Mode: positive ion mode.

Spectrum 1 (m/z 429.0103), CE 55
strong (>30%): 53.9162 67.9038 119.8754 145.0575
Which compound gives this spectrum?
Reads as inorganic or metal-containing ion. Observed at 0.3 min.

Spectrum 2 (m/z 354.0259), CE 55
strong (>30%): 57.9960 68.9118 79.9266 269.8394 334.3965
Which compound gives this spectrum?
Reads as inorganic or metal-containing ion. Observed at 0.4 min.

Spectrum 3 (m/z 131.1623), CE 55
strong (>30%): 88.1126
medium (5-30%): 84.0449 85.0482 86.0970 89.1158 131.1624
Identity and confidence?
Ion formula C8H20N+; adduct and structure open. Likely class: Organonitrogen compounds. What was isolated is the M+1 isotope of that ion. Observed at 1.0 min.

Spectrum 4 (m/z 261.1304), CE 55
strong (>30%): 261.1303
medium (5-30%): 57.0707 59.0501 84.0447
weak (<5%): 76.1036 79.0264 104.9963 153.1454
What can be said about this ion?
Ion formula C10H22NaO6+; adduct and structure open. Another ion of the same compound would help confirm this. Observed at 1.9 min.

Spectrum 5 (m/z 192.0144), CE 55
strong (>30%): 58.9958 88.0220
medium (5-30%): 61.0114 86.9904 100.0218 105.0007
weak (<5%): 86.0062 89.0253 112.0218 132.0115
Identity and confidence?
Ion C6H10NO2S2+, likely [M+H]+ of C6H9NO2S2; structure open. Likely class: Carboxylic acids and derivatives. Observed at 3.3 min.
Structure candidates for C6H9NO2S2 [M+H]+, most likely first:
O=C(O)C1CSC2CSCN21 (in silico) 0.07
O=C(O)C1CSC(CCS)=N1 (in silico) 0.04
something else 0.89
Peaks:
58.9958: C2H3S+
61.0114: C2H5S+
86.9904: C3H3OS+
88.0220: C3H6NS+
100.0218: C4H6NS+
105.0007: C3H5O2S+
112.0218: C5H6NS+
132.0115: C4H6NO2S+

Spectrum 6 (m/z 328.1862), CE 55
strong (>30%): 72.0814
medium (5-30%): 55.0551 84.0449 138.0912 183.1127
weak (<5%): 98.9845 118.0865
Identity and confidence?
Ion C15H26N3O5+, likely [M+H]+ of C15H25N3O5; structure open. Observed at 3.7 min.
Structure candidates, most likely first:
CC(C)C(NC(=O)C(NC(=O)C1CCC(=O)N1)C(C)C)C(=O)O as [M+H]+ (in silico) 0.19
Glu-Val-Val, CC(C)C(NC(=O)C(NC(=O)C(N)CCC(=O)O)C(C)C)C(=O)O as [M+H-H2O]+ 0.11
something else 0.70
Peaks:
55.0551: C4H7+
72.0814: C4H10N+
84.0449: C4H6NO+
118.0865: C5H12NO2+
138.0912: C8H12NO+
183.1127: C9H15N2O2+

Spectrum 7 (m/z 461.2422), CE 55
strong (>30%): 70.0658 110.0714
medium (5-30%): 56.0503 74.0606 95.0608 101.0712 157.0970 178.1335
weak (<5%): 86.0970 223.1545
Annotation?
Tentative composition C20H37N4O6S+. This spectrum alone may not be enough to confirm it. Observed at 3.9 min.
Peaks:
56.0503: C3H6N+
70.0658: C4H8N+
74.0606: C3H8NO+
95.0608: C5H7N2+
101.0712: C4H9N2O+
110.0714: C5H8N3+
157.0970: C7H13N2O2+
178.1335: C10H16N3+

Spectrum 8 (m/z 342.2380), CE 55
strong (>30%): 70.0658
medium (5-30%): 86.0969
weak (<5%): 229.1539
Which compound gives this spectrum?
[M+H]+ of C17H31N3O4; a weak lead is diprotin A, CCC(C)C(N)C(=O)N1CCCC1C(=O)NC(C(=O)O)C(C)CC or something close to it. Likely class: Carboxylic acids and derivatives. Observed at 4.0 min.
Structure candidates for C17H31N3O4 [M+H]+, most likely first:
diprotin A, CCC(C)C(N)C(=O)N1CCCC1C(=O)NC(C(=O)O)C(C)CC 0.60
Ile-Pro-Leu, CCC(C)C(N)C(=O)N1CCCC1C(=O)NC(CC(C)C)C(=O)O 0.04
Leu-Pro-Ile, CCC(C)C(NC(=O)C1CCCN1C(=O)C(N)CC(C)C)C(=O)O 0.03
something else 0.33
Peaks:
70.0658: C4H8N+
86.0969: C5H12N+

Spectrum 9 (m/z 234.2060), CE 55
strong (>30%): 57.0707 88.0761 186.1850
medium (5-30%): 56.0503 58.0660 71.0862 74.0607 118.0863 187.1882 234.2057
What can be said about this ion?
Tentatively N,N-bis(2-hydroxyethyl)octan-1-amine oxide, CCCCCCCC[N+]([O-])(CCO)CCO (C12H27NO3, [M+H]+). Likely class: Organonitrogen compounds. Observed at 5.0 min.
Structure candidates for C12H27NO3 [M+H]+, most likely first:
N,N-bis(2-hydroxyethyl)octan-1-amine oxide, CCCCCCCC[N+]([O-])(CCO)CCO 0.52
CCCCC(CC)C[N+]([O-])(CCO)CCO (in silico) 0.03
something else 0.45
Peaks:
56.0503: C3H6N+
57.0707: C4H9+
58.0660: C3H8N+
71.0862: C5H11+
74.0607: C3H8NO+
88.0761: C4H10NO+
118.0863: C5H12NO2+
186.1850: C11H24NO+
234.2057: C12H28NO3+ precursor

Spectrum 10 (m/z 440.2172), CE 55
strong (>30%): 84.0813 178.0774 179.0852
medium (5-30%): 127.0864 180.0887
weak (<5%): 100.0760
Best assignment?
Ion C24H30N3O5+, likely [M+H]+ of C24H29N3O5; structure open. Observed at 5.6 min.
Peaks:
84.0813: C5H10N+
127.0864: C6H11N2O+
178.0774: C14H10+•
179.0852: C14H11+

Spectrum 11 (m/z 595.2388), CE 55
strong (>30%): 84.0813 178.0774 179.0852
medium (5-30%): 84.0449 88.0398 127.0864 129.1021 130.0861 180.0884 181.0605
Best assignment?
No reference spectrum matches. No confident formula. Low-mass fragments fit 130.0861 C6H12NO2+, 129.1021 C6H13N2O+, 127.0864 C6H11N2O+, 88.0398 C3H6NO2+, 84.0813 C5H10N+, 84.0449 C4H6NO+. Observed at 6.7 min.

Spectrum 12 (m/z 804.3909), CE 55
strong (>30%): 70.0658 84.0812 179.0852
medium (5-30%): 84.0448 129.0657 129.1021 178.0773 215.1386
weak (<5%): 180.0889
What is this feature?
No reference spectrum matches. No confident formula. Low-mass fragments fit 129.1021 C6H13N2O+, 129.0657 C5H9N2O2+, 84.0812 C5H10N+, 84.0448 C4H6NO+. Observed at 6.7 min.

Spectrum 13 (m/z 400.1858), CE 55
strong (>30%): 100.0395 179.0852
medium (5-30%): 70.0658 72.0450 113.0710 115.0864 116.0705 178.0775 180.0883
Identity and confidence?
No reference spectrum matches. No confident formula. Low-mass fragments fit 116.0705 C5H10NO2+, 115.0864 C5H11N2O+, 113.0710 C5H9N2O+, 100.0395 C4H6NO2+. Observed at 7.2 min.

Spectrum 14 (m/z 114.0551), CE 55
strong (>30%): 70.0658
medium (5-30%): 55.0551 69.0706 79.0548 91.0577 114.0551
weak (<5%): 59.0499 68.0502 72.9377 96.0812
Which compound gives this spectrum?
Ion C5H8NO2+, likely [M+H]+ of C5H7NO2; structure open. This scan alone may not settle the call. Observed at 8.4 min.
Peaks:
55.0551: C4H7+
68.0502: C4H6N+
70.0658: C4H8N+
114.0551: C5H8NO2+ precursor

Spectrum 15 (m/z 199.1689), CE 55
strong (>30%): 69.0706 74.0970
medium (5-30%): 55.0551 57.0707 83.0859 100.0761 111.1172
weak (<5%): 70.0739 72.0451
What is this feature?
Ion C12H23O2+, likely [M+H]+ of C12H22O2; structure open. Observed at 9.4 min.
Peaks:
55.0551: C4H7+
57.0707: C4H9+
69.0706: C5H9+
83.0859: C6H11+
111.1172: C8H15+

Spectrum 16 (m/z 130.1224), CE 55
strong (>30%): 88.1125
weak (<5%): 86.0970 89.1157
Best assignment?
Ion C7H16NO+, likely [M+H]+ of C7H15NO; structure open. Likely class: Carboxylic acids and derivatives. The spectrum may be mixed. Observed at 13.2 min.
Structure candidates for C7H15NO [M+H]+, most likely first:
N-pentylacetamide, CCCCCNC(C)=O 0.11
N-(3-Methylbutyl)acetamide, CC(=O)NCCC(C)C 0.06
something else 0.83
Peaks:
88.1125: C5H14N+

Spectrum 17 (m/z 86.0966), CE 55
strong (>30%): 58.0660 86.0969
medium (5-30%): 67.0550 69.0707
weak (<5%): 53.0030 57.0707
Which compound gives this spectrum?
Ion C5H12N+, likely [M+H]+ of C5H11N; structure open. Observed at 15.7 min.
Peaks:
58.0660: C3H8N+
69.0707: C5H9+
86.0969: C5H12N+ precursor

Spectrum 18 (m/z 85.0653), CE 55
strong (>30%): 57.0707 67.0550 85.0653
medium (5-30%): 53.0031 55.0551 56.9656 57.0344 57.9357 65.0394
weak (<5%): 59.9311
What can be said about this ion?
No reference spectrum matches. No confident formula. Mass differences fit H2O to 67.0550, CO to 57.0707. Observed at 20.1 min.

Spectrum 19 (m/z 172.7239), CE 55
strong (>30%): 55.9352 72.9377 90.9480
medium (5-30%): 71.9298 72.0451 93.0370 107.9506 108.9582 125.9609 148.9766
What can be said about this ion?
Reads as inorganic or metal-containing ion. Observed at 20.3 min.

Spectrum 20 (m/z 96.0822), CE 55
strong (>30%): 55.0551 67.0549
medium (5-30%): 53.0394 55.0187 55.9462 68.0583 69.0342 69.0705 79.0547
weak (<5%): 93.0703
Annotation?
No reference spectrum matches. No confident formula. Mass differences fit NH3 to 79.0547, HCN to 69.0705. Low-mass fragments fit 79.0547 C6H7+. Observed at 20.3 min.

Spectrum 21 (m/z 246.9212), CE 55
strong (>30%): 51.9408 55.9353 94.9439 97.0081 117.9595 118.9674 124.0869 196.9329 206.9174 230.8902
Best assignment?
Reads as inorganic or metal-containing ion. Observed at 20.8 min.

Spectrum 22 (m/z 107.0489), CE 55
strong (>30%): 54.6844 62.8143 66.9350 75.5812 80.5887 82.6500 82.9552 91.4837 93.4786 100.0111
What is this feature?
Tentative composition C7H7O+. Some main peaks are unassigned, so the spectrum may be mixed. Observed at 20.9 min.

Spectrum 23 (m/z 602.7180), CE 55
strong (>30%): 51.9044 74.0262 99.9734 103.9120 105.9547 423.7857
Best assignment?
Reads as inorganic or metal-containing ion. Observed at 21.0 min.

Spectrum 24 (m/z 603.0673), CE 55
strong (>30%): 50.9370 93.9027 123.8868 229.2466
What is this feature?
Reads as inorganic or metal-containing ion. Observed at 21.0 min.

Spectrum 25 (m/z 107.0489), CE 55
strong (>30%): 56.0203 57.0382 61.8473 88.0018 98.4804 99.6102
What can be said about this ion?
Tentative composition C7H7O+. Some main peaks are unassigned, so the spectrum may be mixed. Observed at 21.3 min.

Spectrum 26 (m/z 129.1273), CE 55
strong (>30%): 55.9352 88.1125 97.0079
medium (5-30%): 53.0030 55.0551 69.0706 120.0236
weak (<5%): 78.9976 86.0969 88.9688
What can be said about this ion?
Tentative composition C8H17O+. This spectrum alone may not be enough to confirm it. Some main peaks are unassigned, so the spectrum may be mixed. Observed at 22.1 min.

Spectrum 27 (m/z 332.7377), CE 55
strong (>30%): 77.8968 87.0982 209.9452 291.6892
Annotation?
Reads as inorganic or metal-containing ion. Observed at 22.3 min.

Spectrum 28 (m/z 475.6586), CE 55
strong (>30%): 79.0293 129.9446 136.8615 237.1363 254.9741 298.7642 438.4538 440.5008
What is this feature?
Reads as inorganic or metal-containing ion. Observed at 22.5 min.

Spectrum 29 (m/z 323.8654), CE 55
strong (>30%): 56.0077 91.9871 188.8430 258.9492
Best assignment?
Reads as inorganic or metal-containing ion. Observed at 22.6 min.

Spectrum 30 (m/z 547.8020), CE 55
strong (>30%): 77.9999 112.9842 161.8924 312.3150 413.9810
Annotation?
Reads as inorganic or metal-containing ion. Observed at 22.6 min.

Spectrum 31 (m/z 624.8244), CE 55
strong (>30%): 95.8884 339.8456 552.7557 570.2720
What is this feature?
Reads as inorganic or metal-containing ion. Observed at 22.6 min.

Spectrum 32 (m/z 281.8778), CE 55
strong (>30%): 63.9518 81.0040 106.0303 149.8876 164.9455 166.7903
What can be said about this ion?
Reads as inorganic or metal-containing ion. Observed at 23.1 min.

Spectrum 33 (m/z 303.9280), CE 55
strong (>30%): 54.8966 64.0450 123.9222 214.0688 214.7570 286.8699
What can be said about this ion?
Reads as inorganic or metal-containing ion. Observed at 23.4 min.

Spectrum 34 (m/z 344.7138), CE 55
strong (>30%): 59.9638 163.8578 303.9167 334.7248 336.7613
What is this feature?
Reads as inorganic or metal-containing ion. Observed at 23.4 min.

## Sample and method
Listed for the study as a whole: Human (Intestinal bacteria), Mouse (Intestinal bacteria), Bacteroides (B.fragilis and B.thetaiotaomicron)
Instrument: Thermo Q-Exactive HF
Study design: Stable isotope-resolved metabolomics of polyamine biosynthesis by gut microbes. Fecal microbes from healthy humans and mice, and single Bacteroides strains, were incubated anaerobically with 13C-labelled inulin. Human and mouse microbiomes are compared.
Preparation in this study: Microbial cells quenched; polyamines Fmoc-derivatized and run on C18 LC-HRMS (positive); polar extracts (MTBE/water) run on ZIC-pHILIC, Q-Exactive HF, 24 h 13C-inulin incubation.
Time: 24 h
Method: Fmoc-derivatization-LC-HRMS
Material: microbial cells
Treatment: 13C-labelled inulin tracer
Title: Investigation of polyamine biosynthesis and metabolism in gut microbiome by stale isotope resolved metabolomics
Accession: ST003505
